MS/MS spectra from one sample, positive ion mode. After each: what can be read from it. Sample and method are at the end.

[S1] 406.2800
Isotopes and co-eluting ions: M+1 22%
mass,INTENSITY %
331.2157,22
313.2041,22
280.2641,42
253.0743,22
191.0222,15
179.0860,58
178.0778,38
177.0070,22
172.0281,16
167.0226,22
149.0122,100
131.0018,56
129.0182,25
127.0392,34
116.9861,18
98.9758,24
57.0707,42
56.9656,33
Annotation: Low-mass fragments fit 127.0392 C6H7O3+. Observed at 689 s. CE 55.

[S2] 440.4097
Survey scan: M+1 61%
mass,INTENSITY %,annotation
398.3700,11,
283.2632,100,
180.0890,19,
179.0864,59,
178.0778,36,
119.0856,23,C9H11+
107.0857,15,C8H11+
102.0917,54,C5H12NO+
95.0860,26,C7H11+
93.0704,14,C7H9+
85.0654,21,C5H9O+
83.0860,11,C6H11+
81.0705,26,C6H9+
71.0864,11,C5H11+
69.0706,12,C5H9+
67.0549,14,C5H7+
62.0608,22,C2H8NO+
57.0706,17,C4H9+
Annotation: Ion C27H54NO3+, likely [M+H]+ of C27H53NO3; structure open. Estimated probability 0.70. Observed at 689 s. CE 55.

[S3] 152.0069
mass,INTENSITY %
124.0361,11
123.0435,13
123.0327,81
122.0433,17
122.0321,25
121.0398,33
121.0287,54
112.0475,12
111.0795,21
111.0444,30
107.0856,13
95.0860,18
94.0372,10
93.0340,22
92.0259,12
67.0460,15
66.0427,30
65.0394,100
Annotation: Not annotated. Observed at 692 s. CE 55.

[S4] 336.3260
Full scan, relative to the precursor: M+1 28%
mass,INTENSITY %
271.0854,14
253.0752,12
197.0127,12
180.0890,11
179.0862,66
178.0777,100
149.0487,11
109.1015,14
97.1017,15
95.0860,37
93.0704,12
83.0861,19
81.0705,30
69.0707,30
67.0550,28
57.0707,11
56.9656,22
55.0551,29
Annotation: Composition C22H42NO+; not identified further. Observed at 693 s. CE 55.

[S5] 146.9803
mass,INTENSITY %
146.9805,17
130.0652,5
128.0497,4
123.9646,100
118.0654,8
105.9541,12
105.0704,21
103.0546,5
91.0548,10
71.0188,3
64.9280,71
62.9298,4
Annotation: Likely inorganic or metal-containing ion. Estimated probability 0.80. Observed at 694 s. CE 55.

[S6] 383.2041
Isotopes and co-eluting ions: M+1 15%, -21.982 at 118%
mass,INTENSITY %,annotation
304.8835,5,
304.8667,9,
292.1859,4,
204.7787,18,
183.0680,5,
180.0889,11,
179.0858,100,C14H11+
178.0776,43,C14H10+•
165.0704,5,C13H9+
156.0808,6,
149.0234,7,C8H5O3+
144.0810,24,
84.0812,5,
81.0704,11,C6H9+
69.0705,5,C5H9+
67.0550,7,C5H7+
57.0706,5,C4H9+ (*CCCC)
55.0550,7,C4H7+
Annotation: Likely Tributyl citrate, CCCCOC(=O)CC(O)(CC(=O)OCCCC)C(=O)OCCCC (C18H32O7, [M+Na]+). Likely class: Carboxylic acids and derivatives. Another ion of the same compound would help confirm this. Estimated probability 0.71. Observed at 695 s. CE 55.

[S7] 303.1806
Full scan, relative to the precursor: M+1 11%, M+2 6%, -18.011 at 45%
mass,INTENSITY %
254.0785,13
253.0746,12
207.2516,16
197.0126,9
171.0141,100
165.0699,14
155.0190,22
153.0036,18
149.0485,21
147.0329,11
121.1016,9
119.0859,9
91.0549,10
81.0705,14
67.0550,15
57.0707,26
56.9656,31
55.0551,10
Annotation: Low-mass fragments fit 121.1016 C9H13+, 91.0549 C7H7+, 81.0705 C6H9+, 67.0550 C5H7+. Observed at 696 s. CE 55.

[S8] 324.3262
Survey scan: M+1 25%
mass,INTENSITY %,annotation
304.8812,18,
202.1636,34,
179.0858,62,
178.0776,24,
121.1014,24,C9H13+
109.1016,21,C8H13+
107.0859,23,C8H11+
97.1018,36,C7H13+
95.0860,43,C7H11+
93.0704,31,C7H9+
83.0862,61,C6H11+
81.0705,50,C6H9+
79.0550,19,C6H7+
71.0863,22,C5H11+
69.0706,100,C5H9+
67.0550,48,C5H7+
57.0707,72,C4H9+
55.0550,59,C4H7+
Annotation: Tentatively the lipid FA 21:1 amide (C21H41NO, [M+H]+). Estimated probability 0.59. Observed at 697 s. CE 55.

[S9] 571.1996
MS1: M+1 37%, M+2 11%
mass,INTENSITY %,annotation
313.3008,9,
312.2979,9,
311.2949,7,
227.2007,5,
180.0890,28,
179.0861,100,C14H11+
178.0778,78,C14H10+•
123.1170,4,C9H15+
103.0950,6,
102.0918,18,C5H12NO+
84.0814,8,C5H10N+
82.0738,4,
81.0704,10,C6H9+
67.0549,3,
57.0706,5,C4H9+
Annotation: Ion C34H32KN2O4+, likely [M+K]+ of C34H32N2O4; structure open. Another ion of the same compound would help confirm this. Estimated probability 0.87. Observed at 697 s. CE 55.

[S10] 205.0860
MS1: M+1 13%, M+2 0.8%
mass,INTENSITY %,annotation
150.0268,5,
149.0234,100,C8H5O3+ (*C(=O)c1ccccc1C(=O)O)
121.0397,6,
121.0287,26,C7H5O2+ (*c1ccccc1C(=O)O)
111.0445,4,
93.0340,3,
65.0393,9,C5H5+
57.0707,4,
Annotation: Likely Monobutyl phthalate, CCCCOC(=O)c1ccccc1C(=O)O (C12H14O4, [M+H-H2O]+). Estimated probability 0.70. Observed at 697 s. CE 55.
Possible structures for C12H14O4 [M+H-H2O]+ (probability): Monobutyl phthalate, CCCCOC(=O)c1ccccc1C(=O)O: 0.70; none of these: 0.30

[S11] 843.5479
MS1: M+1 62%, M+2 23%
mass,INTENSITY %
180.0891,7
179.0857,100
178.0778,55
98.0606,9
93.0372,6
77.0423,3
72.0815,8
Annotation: Low-mass fragments fit 98.0606 C5H8NO+, 72.0815 C4H10N+. Observed at 700 s. CE 55.

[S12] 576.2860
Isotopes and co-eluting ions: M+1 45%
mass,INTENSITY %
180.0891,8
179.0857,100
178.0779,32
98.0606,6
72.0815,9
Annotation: Low-mass fragments fit 98.0606 C5H8NO+, 72.0815 C4H10N+. Observed at 700 s. CE 55.

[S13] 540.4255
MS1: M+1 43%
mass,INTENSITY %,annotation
340.3211,13,
304.8647,5,
284.2669,8,
283.2632,100,
179.0859,7,C14H11+
178.0779,5,
128.1072,4,C7H14NO+
123.1171,21,C9H15+
102.0918,69,C5H12NO+
95.0861,9,C7H11+
85.1018,4,
84.0814,19,C5H10N+
83.0862,3,
81.0705,30,C6H9+
71.0863,4,
67.0550,5,C5H7+
62.0609,3,
57.0707,7,C4H9+
Annotation: Ion C31H58NO6+, likely [M+H]+ of C31H57NO6; structure open. Estimated probability 0.80. Observed at 702 s. CE 55.
Possible structures for C31H57NO6 [M+H]+ (probability): CCCCCCCCCCCCCCCC(=O)OCCN1C(C)(C)CC(OC(=O)CCC(=O)O)CC1(C)C (in silico): 0.18; none of these: 0.82

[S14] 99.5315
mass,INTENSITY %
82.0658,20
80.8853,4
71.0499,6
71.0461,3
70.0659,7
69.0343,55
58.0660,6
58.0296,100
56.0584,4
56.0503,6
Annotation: Unassigned. The spectrum may be mixed. Observed at 703 s. CE 55.

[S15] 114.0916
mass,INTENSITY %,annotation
114.0918,49,C6H12NO+ precursor
103.1136,4,
98.0606,100,C5H8NO+ loss of CH4
96.0814,6,C6H10N+ loss of H2O
90.9483,14,
79.0549,10,C6H7+ loss of H2O + NH3
72.9379,35,
72.0815,48,C4H10N+ loss of C2H2O
70.0659,7,C4H8N+ loss of C2H4O
69.0706,6,C5H9+ loss of CH3NO
65.9946,4,
65.9616,4,
58.9116,4,
56.0139,14,C2H2NO+ loss of C4H10
55.0551,61,C4H7+ loss of C2H5NO
Annotation: Best ion formula, uncertain: C6H12NO+. Estimated probability 0.90. Observed at 703 s. CE 55.
Possible structures (probability): beta-Homovaline, CC(C)C(N)CC(=O)O as [M+H-H2O]+: 0.16; Caprolactam, OC1=NCCCCC1 as [M+H]+: 0.15; none of these: 0.69

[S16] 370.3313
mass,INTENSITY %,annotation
304.8720,18,
268.9771,19,
186.2352,17,
181.9755,16,
179.0864,18,
165.0705,25,
148.8257,14,
118.1600,16,
109.1013,22,C8H13+
95.0860,51,C7H11+
93.0703,36,C7H9+
91.0577,20,
84.0070,16,
81.0705,100,C6H9+
69.0706,31,C5H9+
68.0258,16,
67.0549,68,C5H7+
Annotation: Best ion formula, uncertain: C22H44NO3+. Estimated probability 0.84. Observed at 703 s. CE 55.

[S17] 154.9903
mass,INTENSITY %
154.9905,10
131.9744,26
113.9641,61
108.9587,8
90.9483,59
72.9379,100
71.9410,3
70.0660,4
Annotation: Likely inorganic or metal-containing ion. Estimated probability 0.80. Observed at 704 s. CE 55.

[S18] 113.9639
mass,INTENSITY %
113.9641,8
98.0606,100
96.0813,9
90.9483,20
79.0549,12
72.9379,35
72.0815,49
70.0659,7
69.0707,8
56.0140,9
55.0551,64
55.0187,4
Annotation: No confident match or formula. The spectrum may be mixed. Observed at 704 s. CE 55.

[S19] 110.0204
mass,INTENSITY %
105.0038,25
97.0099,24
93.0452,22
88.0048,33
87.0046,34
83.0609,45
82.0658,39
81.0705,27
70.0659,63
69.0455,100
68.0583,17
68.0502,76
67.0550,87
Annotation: No annotation. Observed at 704 s. CE 55.

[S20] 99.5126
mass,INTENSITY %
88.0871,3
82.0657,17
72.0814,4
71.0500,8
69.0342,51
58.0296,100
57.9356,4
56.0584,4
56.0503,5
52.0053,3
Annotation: Not annotated. The spectrum may be mixed. Observed at 705 s. CE 55.

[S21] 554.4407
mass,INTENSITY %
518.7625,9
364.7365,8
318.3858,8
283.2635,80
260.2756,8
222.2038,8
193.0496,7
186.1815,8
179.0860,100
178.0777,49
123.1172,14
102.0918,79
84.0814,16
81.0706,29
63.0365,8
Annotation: Low-mass fragments fit 123.1172 C9H15+, 102.0918 C5H12NO+, 84.0814 C5H10N+, 81.0706 C6H9+. The spectrum may be mixed. Observed at 706 s. CE 55.

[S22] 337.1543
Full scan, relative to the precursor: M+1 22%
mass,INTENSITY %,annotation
304.8807,3,
204.8205,4,
180.0892,6,
179.0858,100,C14H11+
178.0779,65,C14H10+•
98.0606,5,C5H8NO+
55.0551,5,C4H7+
Annotation: Best ion formula, uncertain: C20H21N2O3+. Estimated probability 0.51. Observed at 706 s. CE 55.

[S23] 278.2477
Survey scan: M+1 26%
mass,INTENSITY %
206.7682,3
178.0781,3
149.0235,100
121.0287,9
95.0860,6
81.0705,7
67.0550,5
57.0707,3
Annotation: Best ion formula, uncertain: C18H32NO+. This spectrum alone may not be enough to confirm it. Some main peaks are unassigned, so the spectrum may be mixed. Observed at 707 s. CE 55.

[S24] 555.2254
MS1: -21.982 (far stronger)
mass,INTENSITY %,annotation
179.0856,100,C14H11+
178.0778,49,C14H10+•
95.0609,8,C5H7N2+
Annotation: Ion C34H32N2NaO4+, likely [M+Na]+ of C34H32N2O4; structure open. Another ion of the same compound would help confirm this. Estimated probability 0.87. Observed at 707 s. CE 55.

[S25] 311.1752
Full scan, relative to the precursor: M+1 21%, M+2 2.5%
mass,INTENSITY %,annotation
180.0890,7,
179.0857,100,C14H11+
178.0779,31,C14H10+•
72.0815,12,C4H10N+
Annotation: Tentatively NCCCCNC(=O)OCC1c2ccccc2-c2ccccc21 or a related isomer (C19H22N2O2, [M+H]+). Likely class: Fluorenes. Estimated probability 0.52. Observed at 708 s. CE 55.
Possible structures for C19H22N2O2 [M+H]+ (probability): NCCCCNC(=O)OCC1c2ccccc2-c2ccccc21: 0.46; none of these: 0.54

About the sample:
Source: Bacteroides fragilis
Mass spectrometer: Thermo Q-Exactive HF
Preparation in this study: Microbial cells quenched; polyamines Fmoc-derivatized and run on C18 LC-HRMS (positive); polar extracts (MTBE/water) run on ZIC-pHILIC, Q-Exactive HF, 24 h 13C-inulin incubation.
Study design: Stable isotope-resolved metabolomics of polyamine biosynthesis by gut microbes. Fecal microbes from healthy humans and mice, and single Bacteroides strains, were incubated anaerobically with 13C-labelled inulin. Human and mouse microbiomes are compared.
Method: Fmoc-derivatization-LC-HRMS
Material: microbial cells
Treatment: 13C-labelled inulin tracer
Time: 24 h
Strain: ATCC 25285
Dataset: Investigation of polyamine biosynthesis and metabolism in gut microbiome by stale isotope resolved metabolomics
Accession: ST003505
